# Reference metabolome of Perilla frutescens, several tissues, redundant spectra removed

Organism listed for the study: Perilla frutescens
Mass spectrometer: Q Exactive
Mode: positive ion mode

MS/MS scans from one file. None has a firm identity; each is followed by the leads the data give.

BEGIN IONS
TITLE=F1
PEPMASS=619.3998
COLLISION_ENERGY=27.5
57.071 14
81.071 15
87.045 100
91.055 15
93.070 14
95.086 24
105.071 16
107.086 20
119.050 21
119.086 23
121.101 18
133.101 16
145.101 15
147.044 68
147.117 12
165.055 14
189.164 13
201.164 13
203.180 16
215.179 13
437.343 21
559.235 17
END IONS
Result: Tentatively 3-O-cis-Coumaroylmaslinic acid, CC1(C)CCC2(C(=O)O)CCC3(C)C(=CCC4C5(C)CC(O)C(OC(=O)C=Cc6ccc(O)cc6)C(C)(C)C5CCC43C)C2C1 or a related isomer (C39H54O6, [M+H]+). (p = 0.50).
Peak assignments: 437.343: C30H45O2+; 215.179: C16H23+; 203.180: C15H23+; 201.164: C15H21+; 189.164: C14H21+; 165.055: C9H9O3+; 147.117: C11H15+; 147.044: C9H7O2+; 145.101: C11H13+; 133.101: C10H13+; 121.101: C9H13+; 119.086: C9H11+; 119.050: C8H7O+; 107.086: C8H11+; 105.071: C8H9+; 95.086: C7H11+; 93.070: C7H9+; 91.055: C7H7+; 87.045: C4H7O2+; 81.071: C6H9+; 57.071: C4H9+

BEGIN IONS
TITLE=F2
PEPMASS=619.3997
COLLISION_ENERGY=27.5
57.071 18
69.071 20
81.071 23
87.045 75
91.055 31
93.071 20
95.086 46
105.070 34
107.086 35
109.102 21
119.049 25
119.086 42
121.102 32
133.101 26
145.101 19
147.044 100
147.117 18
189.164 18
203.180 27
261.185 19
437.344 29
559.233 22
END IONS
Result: Tentatively 3-O-cis-Coumaroylmaslinic acid, CC1(C)CCC2(C(=O)O)CCC3(C)C(=CCC4C5(C)CC(O)C(OC(=O)C=Cc6ccc(O)cc6)C(C)(C)C5CCC43C)C2C1 or a related isomer (C39H54O6, [M+H]+). (p = 0.50).
Peak assignments: 437.344: C30H45O2+; 261.185: C17H25O2+; 203.180: C15H23+; 189.164: C14H21+; 147.117: C11H15+; 147.044: C9H7O2+; 145.101: C11H13+; 133.101: C10H13+; 121.102: C9H13+; 119.086: C9H11+; 119.049: C8H7O+; 109.102: C8H13+; 107.086: C8H11+; 105.070: C8H9+; 95.086: C7H11+; 93.071: C7H9+; 91.055: C7H7+; 87.045: C4H7O2+; 81.071: C6H9+; 69.071: C5H9+; 57.071: C4H9+

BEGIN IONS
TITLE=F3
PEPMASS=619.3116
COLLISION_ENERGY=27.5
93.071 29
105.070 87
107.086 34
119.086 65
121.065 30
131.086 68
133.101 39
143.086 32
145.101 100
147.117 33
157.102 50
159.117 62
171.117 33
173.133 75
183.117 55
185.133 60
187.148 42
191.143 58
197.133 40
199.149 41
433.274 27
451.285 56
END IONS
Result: Tentative composition C33H47O11+. (p = 0.63).
Peak assignments: 451.285: C29H39O4+; 433.274: C29H37O3+; 199.149: C15H19+; 197.133: C15H17+; 191.143: C13H19O+; 187.148: C14H19+; 185.133: C14H17+; 183.117: C14H15+; 173.133: C13H17+; 171.117: C13H15+; 159.117: C12H15+; 157.102: C12H13+; 147.117: C11H15+; 145.101: C11H13+; 143.086: C11H11+; 133.101: C10H13+; 131.086: C10H11+; 121.065: C8H9O+; 119.086: C9H11+; 107.086: C8H11+; 105.070: C8H9+; 93.071: C7H9+

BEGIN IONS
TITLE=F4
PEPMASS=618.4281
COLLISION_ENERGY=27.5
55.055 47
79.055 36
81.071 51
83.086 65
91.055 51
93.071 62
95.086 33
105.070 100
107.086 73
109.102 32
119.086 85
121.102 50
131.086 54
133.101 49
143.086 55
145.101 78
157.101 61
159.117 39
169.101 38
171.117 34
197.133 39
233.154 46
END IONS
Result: Low-mass fragments fit 171.117 C13H15+, 169.101 C13H13+, 159.117 C12H15+, 157.101 C12H13+, 145.101 C11H13+, 143.086 C11H11+, 133.101 C10H13+, 131.086 C10H11+, 121.102 C9H13+, 119.086 C9H11+, 109.102 C8H13+, 107.086 C8H11+, 105.070 C8H9+, 95.086 C7H11+, 93.071 C7H9+, 91.055 C7H7+. Formula candidates: C36H61NO5P+, score 0.09.

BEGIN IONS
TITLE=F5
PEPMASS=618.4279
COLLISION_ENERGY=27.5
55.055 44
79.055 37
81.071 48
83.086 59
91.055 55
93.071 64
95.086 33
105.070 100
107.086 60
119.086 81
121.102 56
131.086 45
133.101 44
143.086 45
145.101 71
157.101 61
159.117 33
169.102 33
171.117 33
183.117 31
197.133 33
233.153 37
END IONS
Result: Low-mass fragments fit 171.117 C13H15+, 169.102 C13H13+, 159.117 C12H15+, 157.101 C12H13+, 145.101 C11H13+, 143.086 C11H11+, 133.101 C10H13+, 131.086 C10H11+, 121.102 C9H13+, 119.086 C9H11+, 107.086 C8H11+, 105.070 C8H9+, 95.086 C7H11+, 93.071 C7H9+, 91.055 C7H7+.

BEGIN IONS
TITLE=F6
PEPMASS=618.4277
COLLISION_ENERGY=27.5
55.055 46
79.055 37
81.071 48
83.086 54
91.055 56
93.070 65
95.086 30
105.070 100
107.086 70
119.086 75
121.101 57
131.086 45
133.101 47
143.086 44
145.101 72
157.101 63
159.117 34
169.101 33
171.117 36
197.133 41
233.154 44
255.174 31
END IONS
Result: Low-mass fragments fit 169.101 C13H13+, 159.117 C12H15+, 157.101 C12H13+, 145.101 C11H13+, 143.086 C11H11+, 133.101 C10H13+, 131.086 C10H11+, 121.101 C9H13+, 119.086 C9H11+, 107.086 C8H11+, 105.070 C8H9+, 95.086 C7H11+, 93.070 C7H9+, 91.055 C7H7+, 83.086 C6H11+.

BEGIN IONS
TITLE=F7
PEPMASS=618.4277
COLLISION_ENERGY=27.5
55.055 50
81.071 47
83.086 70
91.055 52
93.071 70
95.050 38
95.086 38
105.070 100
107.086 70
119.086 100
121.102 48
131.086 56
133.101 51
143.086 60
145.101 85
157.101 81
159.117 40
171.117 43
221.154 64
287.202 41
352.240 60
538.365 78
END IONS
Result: Low-mass fragments fit 159.117 C12H15+, 157.101 C12H13+, 145.101 C11H13+, 143.086 C11H11+, 133.101 C10H13+, 131.086 C10H11+, 121.102 C9H13+, 119.086 C9H11+, 107.086 C8H11+, 105.070 C8H9+, 95.086 C7H11+, 95.050 C6H7O+, 93.071 C7H9+, 91.055 C7H7+, 83.086 C6H11+.

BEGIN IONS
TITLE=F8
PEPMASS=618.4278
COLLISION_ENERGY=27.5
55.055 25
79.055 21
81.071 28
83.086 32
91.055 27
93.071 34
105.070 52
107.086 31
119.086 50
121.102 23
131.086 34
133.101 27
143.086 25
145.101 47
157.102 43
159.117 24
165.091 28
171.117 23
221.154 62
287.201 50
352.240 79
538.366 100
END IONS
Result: Low-mass fragments fit 171.117 C13H15+, 165.091 C10H13O2+, 159.117 C12H15+, 157.102 C12H13+, 145.101 C11H13+, 143.086 C11H11+, 133.101 C10H13+, 131.086 C10H11+, 121.102 C9H13+, 119.086 C9H11+, 107.086 C8H11+, 105.070 C8H9+, 93.071 C7H9+, 91.055 C7H7+. Formula candidates: C36H61NO5P+, score 0.08.

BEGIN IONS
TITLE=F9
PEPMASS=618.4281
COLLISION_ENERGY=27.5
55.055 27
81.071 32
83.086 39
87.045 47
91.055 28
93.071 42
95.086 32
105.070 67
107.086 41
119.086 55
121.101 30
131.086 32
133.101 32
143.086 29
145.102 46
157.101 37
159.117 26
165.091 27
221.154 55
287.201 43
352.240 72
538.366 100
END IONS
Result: Low-mass fragments fit 165.091 C10H13O2+, 159.117 C12H15+, 157.101 C12H13+, 145.102 C11H13+, 143.086 C11H11+, 133.101 C10H13+, 131.086 C10H11+, 121.101 C9H13+, 119.086 C9H11+, 107.086 C8H11+, 105.070 C8H9+, 95.086 C7H11+, 93.071 C7H9+, 91.055 C7H7+. Formula candidates: C36H61NO5P+, score 0.13.

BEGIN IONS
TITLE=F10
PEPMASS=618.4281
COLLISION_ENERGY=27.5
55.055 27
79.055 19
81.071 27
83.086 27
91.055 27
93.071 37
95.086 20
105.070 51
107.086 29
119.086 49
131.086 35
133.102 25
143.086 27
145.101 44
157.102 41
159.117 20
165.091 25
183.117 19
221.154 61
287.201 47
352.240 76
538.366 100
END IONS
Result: Low-mass fragments fit 165.091 C10H13O2+, 159.117 C12H15+, 157.102 C12H13+, 145.101 C11H13+, 143.086 C11H11+, 133.102 C10H13+, 131.086 C10H11+, 119.086 C9H11+, 107.086 C8H11+, 105.070 C8H9+, 95.086 C7H11+, 93.071 C7H9+, 91.055 C7H7+. Formula candidates: C36H61NO5P+, score 0.09.

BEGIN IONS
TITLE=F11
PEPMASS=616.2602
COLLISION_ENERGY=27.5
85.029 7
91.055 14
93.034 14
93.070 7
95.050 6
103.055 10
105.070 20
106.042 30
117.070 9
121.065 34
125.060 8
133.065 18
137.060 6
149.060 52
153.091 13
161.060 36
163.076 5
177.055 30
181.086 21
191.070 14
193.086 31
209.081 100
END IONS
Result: Tentatively COc1cc(C=CCO)cc(OC)c1OC(CO)C(O)c1cc(OC)c(OC2OC(CO)C(O)C(O)C2O)c(OC)c1 or a related isomer (C28H38O14, [M+NH4]+). (p = 0.52).
Peak assignments: 209.081: C11H13O4+; 193.086: C11H13O3+; 191.070: C11H11O3+; 181.086: C10H13O3+; 177.055: C10H9O3+; 163.076: C10H11O2+; 161.060: C10H9O2+; 153.091: C9H13O2+; 149.060: C9H9O2+; 137.060: C8H9O2+; 133.065: C9H9O+; 125.060: C7H9O2+; 121.065: C8H9O+; 117.070: C9H9+; 106.042: C7H6O+•; 105.070: C8H9+; 103.055: C8H7+; 95.050: C6H7O+; 93.070: C7H9+; 93.034: C6H5O+; 91.055: C7H7+; 85.029: C4H5O2+

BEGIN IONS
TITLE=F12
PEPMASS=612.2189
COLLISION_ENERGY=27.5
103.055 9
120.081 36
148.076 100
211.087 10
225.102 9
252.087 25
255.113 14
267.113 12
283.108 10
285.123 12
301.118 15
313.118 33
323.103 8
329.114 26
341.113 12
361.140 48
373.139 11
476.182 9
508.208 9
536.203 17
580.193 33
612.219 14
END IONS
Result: Precursor loses CH4O to 580.193. Low-mass fragments fit 120.081 C8H10N+, 103.055 C8H7+. Formula candidates: C26H40NNaO12P+, score 0.13.

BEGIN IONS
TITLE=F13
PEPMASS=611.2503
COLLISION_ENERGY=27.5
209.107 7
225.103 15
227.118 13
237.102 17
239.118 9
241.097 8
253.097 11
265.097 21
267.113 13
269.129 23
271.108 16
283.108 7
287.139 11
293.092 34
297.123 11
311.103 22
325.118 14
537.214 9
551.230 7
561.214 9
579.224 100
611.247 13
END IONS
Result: Tentative composition C34H35N4O7+. (p = 0.88).
Peak assignments: 611.247: C34H35N4O7+ (precursor); 579.224: C33H31N4O6+ loss of CH4O; 561.214: C33H29N4O5+ loss of CH6O2; 551.230: C32H31N4O5+ loss of C2H4O2; 537.214: C31H29N4O5+ loss of C3H6O2; 325.118: C18H17N2O4+; 311.103: C17H15N2O4+; 297.123: C17H17N2O3+; 293.092: C17H13N2O3+; 287.139: C16H19N2O3+; 283.108: C16H15N2O3+; 271.108: C15H15N2O3+; 269.129: C16H17N2O2+; 267.113: C16H15N2O2+; 265.097: C16H13N2O2+; 253.097: C15H13N2O2+; 241.097: C14H13N2O2+; 239.118: C15H15N2O+; 237.102: C15H13N2O+; 227.118: C14H15N2O+; 225.103: C14H13N2O+; 209.107: C14H13N2+

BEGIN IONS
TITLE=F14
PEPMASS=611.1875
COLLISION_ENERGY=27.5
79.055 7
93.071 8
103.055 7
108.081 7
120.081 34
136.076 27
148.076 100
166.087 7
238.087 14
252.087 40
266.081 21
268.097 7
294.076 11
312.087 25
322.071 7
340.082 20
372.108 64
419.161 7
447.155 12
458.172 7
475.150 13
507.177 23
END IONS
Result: Low-mass fragments fit 166.087 C9H12NO2+, 136.076 C8H10NO+, 120.081 C8H10N+, 108.081 C7H10N+, 103.055 C8H7+, 93.071 C7H9+. Formula candidates: C30H31N2O12+, score 0.31.

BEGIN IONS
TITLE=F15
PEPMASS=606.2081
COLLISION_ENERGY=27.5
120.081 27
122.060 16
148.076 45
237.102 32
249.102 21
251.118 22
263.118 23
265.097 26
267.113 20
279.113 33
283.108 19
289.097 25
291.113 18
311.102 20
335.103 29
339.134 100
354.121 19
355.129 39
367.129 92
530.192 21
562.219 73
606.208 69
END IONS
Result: Precursor loses CO2 to 562.219. Low-mass fragments fit 148.076 C9H10NO+, 122.060 C7H8NO+, 120.081 C8H10N+. Formula candidates: C31H32N3O10+, score 0.16.

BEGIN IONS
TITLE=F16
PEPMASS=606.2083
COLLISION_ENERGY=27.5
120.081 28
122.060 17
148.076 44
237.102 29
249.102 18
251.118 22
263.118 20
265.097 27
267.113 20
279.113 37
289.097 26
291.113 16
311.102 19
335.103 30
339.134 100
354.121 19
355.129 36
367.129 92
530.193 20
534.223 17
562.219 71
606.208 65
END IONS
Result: Precursor loses CO2 to 562.219. Low-mass fragments fit 148.076 C9H10NO+, 122.060 C7H8NO+, 120.081 C8H10N+. Formula candidates: C31H32N3O10+, score 0.18.

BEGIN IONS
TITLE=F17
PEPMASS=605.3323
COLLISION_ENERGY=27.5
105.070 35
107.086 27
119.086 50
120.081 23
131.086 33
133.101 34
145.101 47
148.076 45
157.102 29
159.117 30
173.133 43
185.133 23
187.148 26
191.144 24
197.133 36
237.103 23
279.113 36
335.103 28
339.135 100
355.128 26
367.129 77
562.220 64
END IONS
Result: Low-mass fragments fit 173.133 C13H17+, 159.117 C12H15+, 157.102 C12H13+, 145.101 C11H13+, 133.101 C10H13+, 131.086 C10H11+, 120.081 C8H10N+, 119.086 C9H11+, 107.086 C8H11+, 105.070 C8H9+.

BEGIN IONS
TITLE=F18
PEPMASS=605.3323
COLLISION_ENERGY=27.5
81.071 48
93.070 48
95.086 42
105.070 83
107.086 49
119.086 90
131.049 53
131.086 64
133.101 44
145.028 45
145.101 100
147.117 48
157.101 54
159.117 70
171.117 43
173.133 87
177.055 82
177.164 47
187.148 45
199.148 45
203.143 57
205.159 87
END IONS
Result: Ion C33H49O10+, likely [M+H]+ of C33H48O10; structure open. (p = 0.75).
Peak assignments: 205.159: C14H21O+; 203.143: C14H19O+; 199.148: C15H19+; 187.148: C14H19+; 177.164: C13H21+; 177.055: C10H9O3+; 173.133: C13H17+; 171.117: C13H15+; 159.117: C12H15+; 157.101: C12H13+; 147.117: C11H15+; 145.101: C11H13+; 145.028: C9H5O2+; 133.101: C10H13+; 131.086: C10H11+; 131.049: C9H7O+; 119.086: C9H11+; 107.086: C8H11+; 105.070: C8H9+; 95.086: C7H11+; 93.070: C7H9+; 81.071: C6H9+

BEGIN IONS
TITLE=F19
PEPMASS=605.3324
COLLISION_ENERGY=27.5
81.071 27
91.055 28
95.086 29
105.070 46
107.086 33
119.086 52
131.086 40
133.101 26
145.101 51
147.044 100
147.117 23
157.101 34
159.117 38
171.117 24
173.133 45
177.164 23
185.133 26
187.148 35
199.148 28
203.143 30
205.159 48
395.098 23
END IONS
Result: Ion C33H49O10+, likely [M+H]+ of C33H48O10; structure open. (p = 0.76).
Peak assignments: 395.098: C18H19O10+; 205.159: C14H21O+; 203.143: C14H19O+; 199.148: C15H19+; 187.148: C14H19+; 185.133: C14H17+; 177.164: C13H21+; 173.133: C13H17+; 171.117: C13H15+; 159.117: C12H15+; 157.101: C12H13+; 147.117: C11H15+; 147.044: C9H7O2+; 145.101: C11H13+; 133.101: C10H13+; 131.086: C10H11+; 119.086: C9H11+; 107.086: C8H11+; 105.070: C8H9+; 95.086: C7H11+; 91.055: C7H7+; 81.071: C6H9+

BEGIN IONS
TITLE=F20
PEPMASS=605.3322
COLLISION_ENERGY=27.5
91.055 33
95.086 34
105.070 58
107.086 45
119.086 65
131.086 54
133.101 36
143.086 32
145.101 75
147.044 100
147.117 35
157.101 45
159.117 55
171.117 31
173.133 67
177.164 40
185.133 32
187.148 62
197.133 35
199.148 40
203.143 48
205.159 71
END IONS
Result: Ion C33H49O10+, likely [M+H]+ of C33H48O10; structure open. (p = 0.76).
Peak assignments: 205.159: C14H21O+; 203.143: C14H19O+; 199.148: C15H19+; 197.133: C15H17+; 187.148: C14H19+; 185.133: C14H17+; 177.164: C13H21+; 173.133: C13H17+; 171.117: C13H15+; 159.117: C12H15+; 157.101: C12H13+; 147.117: C11H15+; 147.044: C9H7O2+; 145.101: C11H13+; 143.086: C11H11+; 133.101: C10H13+; 131.086: C10H11+; 119.086: C9H11+; 107.086: C8H11+; 105.070: C8H9+; 95.086: C7H11+; 91.055: C7H7+

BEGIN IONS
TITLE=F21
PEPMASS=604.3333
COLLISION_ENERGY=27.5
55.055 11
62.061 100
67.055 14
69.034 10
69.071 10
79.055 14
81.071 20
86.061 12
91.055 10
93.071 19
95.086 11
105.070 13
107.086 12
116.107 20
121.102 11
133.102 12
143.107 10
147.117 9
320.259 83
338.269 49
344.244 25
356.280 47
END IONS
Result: Tentative composition C29H50NO12+. (p = 0.78).
Peak assignments: 356.280: C20H38NO4+; 344.244: C18H34NO5+; 338.269: C20H36NO3+; 320.259: C20H34NO2+; 147.117: C11H15+; 143.107: C8H15O2+; 133.102: C10H13+; 121.102: C9H13+; 116.107: C6H14NO+; 107.086: C8H11+; 105.070: C8H9+; 95.086: C7H11+; 93.071: C7H9+; 91.055: C7H7+; 86.061: C4H8NO+; 81.071: C6H9+; 79.055: C6H7+; 69.071: C5H9+; 69.034: C4H5O+; 67.055: C5H7+; 62.061: C2H8NO+; 55.055: C4H7+

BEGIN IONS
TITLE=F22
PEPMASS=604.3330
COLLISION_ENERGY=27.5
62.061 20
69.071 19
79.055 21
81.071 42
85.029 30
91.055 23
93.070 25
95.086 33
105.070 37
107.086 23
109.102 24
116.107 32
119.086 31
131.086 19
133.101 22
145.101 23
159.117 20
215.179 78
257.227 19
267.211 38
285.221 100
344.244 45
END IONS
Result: Tentative composition C29H50NO12+. (p = 0.90).
Peak assignments: 344.244: C18H34NO5+; 285.221: C20H29O+; 267.211: C20H27+; 257.227: C19H29+; 215.179: C16H23+; 159.117: C12H15+; 145.101: C11H13+; 133.101: C10H13+; 131.086: C10H11+; 119.086: C9H11+; 109.102: C8H13+; 107.086: C8H11+; 105.070: C8H9+; 95.086: C7H11+; 93.070: C7H9+; 91.055: C7H7+; 85.029: C4H5O2+; 81.071: C6H9+; 79.055: C6H7+; 69.071: C5H9+
